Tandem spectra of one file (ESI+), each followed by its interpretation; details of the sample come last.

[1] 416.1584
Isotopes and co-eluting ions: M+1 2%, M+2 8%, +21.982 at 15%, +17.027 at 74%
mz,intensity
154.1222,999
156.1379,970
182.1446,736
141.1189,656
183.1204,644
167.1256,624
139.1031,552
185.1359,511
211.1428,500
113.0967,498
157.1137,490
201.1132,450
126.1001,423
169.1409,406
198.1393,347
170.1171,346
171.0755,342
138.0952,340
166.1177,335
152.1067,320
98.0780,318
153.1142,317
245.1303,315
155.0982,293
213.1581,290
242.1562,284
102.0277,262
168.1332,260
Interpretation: Small ions: 152.1067 C9H14NO+. Formula: undetermined. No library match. Retention time: 6.0 min. Collision energy 55.

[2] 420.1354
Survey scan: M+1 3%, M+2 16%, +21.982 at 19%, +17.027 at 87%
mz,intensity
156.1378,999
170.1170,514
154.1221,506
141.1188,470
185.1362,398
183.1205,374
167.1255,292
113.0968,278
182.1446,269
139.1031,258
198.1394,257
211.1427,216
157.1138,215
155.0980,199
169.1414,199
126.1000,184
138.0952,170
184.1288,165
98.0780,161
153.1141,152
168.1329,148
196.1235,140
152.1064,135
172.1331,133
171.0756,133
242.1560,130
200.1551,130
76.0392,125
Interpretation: Small ions: 172.1331 C9H18NO2+, 153.1141 C7H13N4+, 76.0392 C2H6NO2+. Formula: undetermined. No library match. Retention time: 6.3 min. Collision energy 55.

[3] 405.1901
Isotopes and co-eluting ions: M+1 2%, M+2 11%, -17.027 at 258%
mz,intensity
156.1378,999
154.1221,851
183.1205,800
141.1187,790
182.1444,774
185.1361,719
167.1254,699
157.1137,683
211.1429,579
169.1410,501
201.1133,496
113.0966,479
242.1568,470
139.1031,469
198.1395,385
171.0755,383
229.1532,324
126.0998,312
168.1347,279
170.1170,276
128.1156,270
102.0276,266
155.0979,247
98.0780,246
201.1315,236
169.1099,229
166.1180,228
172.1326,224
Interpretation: Small ions: 113.0966 C7H13O+. Formula: undetermined. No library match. Retention time: 5.7 min. Collision energy 55.

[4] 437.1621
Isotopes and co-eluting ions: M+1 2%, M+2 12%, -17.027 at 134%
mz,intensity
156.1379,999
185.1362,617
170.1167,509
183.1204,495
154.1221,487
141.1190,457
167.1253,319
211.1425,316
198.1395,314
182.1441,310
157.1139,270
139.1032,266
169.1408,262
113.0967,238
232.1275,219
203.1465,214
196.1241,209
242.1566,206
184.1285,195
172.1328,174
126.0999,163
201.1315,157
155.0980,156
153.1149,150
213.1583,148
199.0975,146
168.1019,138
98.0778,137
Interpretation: Small ions: 113.0967 C7H13O+. Formula: undetermined. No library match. Retention time: 6.3 min. Collision energy 55.

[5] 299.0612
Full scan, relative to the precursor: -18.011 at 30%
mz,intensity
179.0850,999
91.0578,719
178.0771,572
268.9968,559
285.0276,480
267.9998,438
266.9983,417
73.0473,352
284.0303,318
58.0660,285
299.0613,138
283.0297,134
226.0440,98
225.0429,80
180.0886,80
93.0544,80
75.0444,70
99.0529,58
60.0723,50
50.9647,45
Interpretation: Small ions: 93.0544 C3H9O3+, 75.0444 C3H7O2+. Ranked ion formulas (unconfirmed): C12H16N2O3PS+, score 0.12; C13H16ClN2O2S+, score 0.09. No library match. Retention time: 7.9 min. Collision energy 55.

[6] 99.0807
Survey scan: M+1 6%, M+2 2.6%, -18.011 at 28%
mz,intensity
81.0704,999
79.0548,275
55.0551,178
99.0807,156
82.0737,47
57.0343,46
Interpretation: Likely formula C6H10O ([M+H]+, ion C6H11O+). Estimated probability 0.79. Retention time: 9.3 min. Collision energy 55.
Possible structures for C6H10O [M+H]+ (probability): Cyclohexanone, O=C1CCCCC1 (0.25); 3-methylcyclopentanone, CC1CCC(=O)C1 (0.08); 4-hexen-3-one, CC=CC(=O)CC (0.07); not listed (0.60)
Annotated peaks: m/z 99.0807 C6H11O+ precursor; m/z 81.0704 C6H9+; m/z 57.0343 C3H5O+; m/z 55.0551 C4H7+

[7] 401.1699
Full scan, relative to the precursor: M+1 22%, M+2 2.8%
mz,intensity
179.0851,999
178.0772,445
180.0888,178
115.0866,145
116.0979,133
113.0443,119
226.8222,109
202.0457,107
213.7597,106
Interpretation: Ion formula probably C21H25N2O6+. Estimated probability 0.61. Retention time: 7.7 min. Collision energy 55.
Possible structures for C21H21NO6 [M+NH4]+ (probability): Fmoc-N-Me-Glu-OH, CN(C(=O)OCC1c2ccccc2-c2ccccc21)C(CCC(=O)O)C(=O)O (0.19); COC(=O)CCC(NC(=O)OCC1c2ccccc2-c2ccccc21)C(=O)O (0.08); CC(=O)OC(C)C(NC(=O)OCC1c2ccccc2-c2ccccc21)C(=O)O (0.04); 2-(9H-fluoren-9-ylmethoxycarbonylamino)hexanedioic acid, O=C(O)CCCC(NC(=O)OCC1c2ccccc2-c2ccccc21)C(=O)O (0.04); COC(=O)CC(C(=O)O)N(C)C(=O)OCC1c2ccccc2-c2ccccc21 (0.03); not listed (0.62)
Annotated peaks: m/z 179.0851 C14H11+; m/z 178.0772 C14H10+•; m/z 115.0866 C5H11N2O+

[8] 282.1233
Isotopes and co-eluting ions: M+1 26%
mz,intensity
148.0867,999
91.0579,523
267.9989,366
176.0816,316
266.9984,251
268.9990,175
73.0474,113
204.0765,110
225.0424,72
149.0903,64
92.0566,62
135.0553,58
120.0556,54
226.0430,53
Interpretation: Ion formula probably C16H16N3O2+. Some main peaks are unassigned, so the spectrum may be mixed. Retention time: 5.8 min. Collision energy 55.

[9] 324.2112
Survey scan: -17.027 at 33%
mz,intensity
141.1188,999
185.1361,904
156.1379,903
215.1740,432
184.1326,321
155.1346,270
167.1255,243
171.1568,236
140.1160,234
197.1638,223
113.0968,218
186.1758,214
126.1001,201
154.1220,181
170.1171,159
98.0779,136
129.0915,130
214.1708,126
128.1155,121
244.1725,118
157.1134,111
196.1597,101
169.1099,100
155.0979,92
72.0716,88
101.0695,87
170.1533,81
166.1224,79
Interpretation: Small ions: 166.1224 C10H16NO+. Formula: undetermined. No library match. Retention time: 6.9 min. Collision energy 55.

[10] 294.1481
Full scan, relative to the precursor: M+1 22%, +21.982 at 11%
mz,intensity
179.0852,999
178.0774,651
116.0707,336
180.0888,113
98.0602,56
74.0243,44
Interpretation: [M+H]+ of C19H19NO2; a weak lead is 9H-fluoren-9-ylmethyl pyrrolidine-2-carboxylate, O=C(OCC1c2ccccc2-c2ccccc21)C1CCCN1 or something close to it. Estimated probability 0.50. Retention time: 10.3 min. Collision energy 55.
Possible structures for C19H19NO2 [M+H]+ (probability): 9H-fluoren-9-ylmethyl pyrrolidine-2-carboxylate, O=C(OCC1c2ccccc2-c2ccccc21)C1CCCN1 (0.39); not listed (0.61)
Annotated peaks: m/z 179.0852 C14H11+; m/z 178.0774 C14H10+•; m/z 116.0707 C5H10NO2+; m/z 98.0602 C5H8NO+; m/z 74.0243 C2H4NO2+

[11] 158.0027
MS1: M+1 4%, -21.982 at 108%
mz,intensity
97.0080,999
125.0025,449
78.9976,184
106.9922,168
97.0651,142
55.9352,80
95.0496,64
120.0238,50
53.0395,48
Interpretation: Formula: undetermined. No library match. Retention time: 5.8 min. Collision energy 55.

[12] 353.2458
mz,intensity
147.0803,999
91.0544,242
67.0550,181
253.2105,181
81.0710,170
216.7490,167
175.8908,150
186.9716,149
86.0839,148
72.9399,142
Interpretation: Small ions: 147.0803 C10H11O+, 91.0544 C7H7+. Often a marker: 91.0544 (benzyl or tropylium); isomers are possible. Ranked ion formulas (unconfirmed): C16H37N2O4S+, score 0.12. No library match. Retention time: 7.0 min. Collision energy 55.

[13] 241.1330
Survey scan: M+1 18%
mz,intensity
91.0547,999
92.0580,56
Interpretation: Tentatively 1,3-Dibenzylurea, O=C(NCc1ccccc1)NCc1ccccc1 (C15H16N2O, [M+H]+). Estimated probability 0.52. Retention time: 7.2 min. Collision energy 55.
Possible structures for C15H16N2O [M+H]+ (probability): 1,3-Dibenzylurea, O=C(NCc1ccccc1)NCc1ccccc1 (0.52); not listed (0.48)
Annotated peaks: m/z 91.0547 C7H7+

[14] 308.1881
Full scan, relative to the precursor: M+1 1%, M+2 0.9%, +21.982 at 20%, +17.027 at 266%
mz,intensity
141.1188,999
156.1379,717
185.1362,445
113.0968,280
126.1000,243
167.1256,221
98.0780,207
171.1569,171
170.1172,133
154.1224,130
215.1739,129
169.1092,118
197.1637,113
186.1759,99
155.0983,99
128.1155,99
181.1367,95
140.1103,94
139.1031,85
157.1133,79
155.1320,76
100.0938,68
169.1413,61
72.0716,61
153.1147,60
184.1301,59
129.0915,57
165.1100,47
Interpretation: Small ions: 129.0915 C7H13O2+. Formula: undetermined. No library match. Retention time: 6.9 min. Collision energy 55.

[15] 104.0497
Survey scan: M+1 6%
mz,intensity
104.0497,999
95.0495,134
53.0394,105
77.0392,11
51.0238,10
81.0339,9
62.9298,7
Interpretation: The ion is C7H6N+. Retention time: 10.5 min. Collision energy 55.

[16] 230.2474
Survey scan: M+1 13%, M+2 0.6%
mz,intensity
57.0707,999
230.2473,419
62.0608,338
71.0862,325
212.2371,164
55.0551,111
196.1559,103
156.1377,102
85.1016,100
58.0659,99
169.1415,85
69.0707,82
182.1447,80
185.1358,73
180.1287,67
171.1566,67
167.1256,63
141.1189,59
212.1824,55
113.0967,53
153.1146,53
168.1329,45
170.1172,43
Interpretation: Likely formula C14H31NO ([M+H]+, ion C14H32NO+). Estimated probability 0.79. Retention time: 6.8 min. Collision energy 55.
Annotated peaks: m/z 230.2473 C14H32NO+ precursor; m/z 212.2371 C14H30N+; m/z 113.0967 C7H13O+; m/z 85.1016 C6H13+; m/z 71.0862 C5H11+; m/z 69.0707 C5H9+; m/z 62.0608 C2H8NO+; m/z 58.0659 C3H8N+; m/z 57.0707 C4H9+; m/z 55.0551 C4H7+

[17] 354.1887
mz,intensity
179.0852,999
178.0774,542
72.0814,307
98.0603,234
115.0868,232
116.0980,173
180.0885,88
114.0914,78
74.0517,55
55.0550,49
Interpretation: Likely formula C21H24N2O3 ([M+H]+, ion C21H25N2O3+). Class: Fluorenes. The selected precursor is its M+1 isotope peak. Estimated probability 0.87. Retention time: 7.6 min. Collision energy 55.

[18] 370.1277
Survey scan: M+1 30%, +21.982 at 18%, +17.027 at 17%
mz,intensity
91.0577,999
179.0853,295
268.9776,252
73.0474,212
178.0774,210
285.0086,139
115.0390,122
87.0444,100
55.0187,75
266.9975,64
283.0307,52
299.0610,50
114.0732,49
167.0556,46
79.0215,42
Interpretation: Small ions: 115.0390 C5H7O3+, 87.0444 C4H7O2+. Formula: undetermined. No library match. Retention time: 9.5 min. Collision energy 55.

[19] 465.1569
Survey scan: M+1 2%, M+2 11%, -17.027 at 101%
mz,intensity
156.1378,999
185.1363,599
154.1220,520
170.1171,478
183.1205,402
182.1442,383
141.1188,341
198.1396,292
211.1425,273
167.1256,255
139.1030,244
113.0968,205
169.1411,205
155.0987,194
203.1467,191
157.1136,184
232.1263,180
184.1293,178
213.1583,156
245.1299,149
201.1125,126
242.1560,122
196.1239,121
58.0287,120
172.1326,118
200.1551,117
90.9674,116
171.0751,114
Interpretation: Small ions: 58.0287 C2H4NO+. Formula: undetermined. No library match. Retention time: 6.7 min. Collision energy 55.

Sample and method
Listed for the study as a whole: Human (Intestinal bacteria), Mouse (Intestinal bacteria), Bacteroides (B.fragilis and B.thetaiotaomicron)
Mass spectrometer: Thermo Q-Exactive HF
Run details: time: 24 h; treatment: 13C-labelled inulin tracer; method: Fmoc-derivatization-LC-HRMS; material: culture medium supernatant
Title: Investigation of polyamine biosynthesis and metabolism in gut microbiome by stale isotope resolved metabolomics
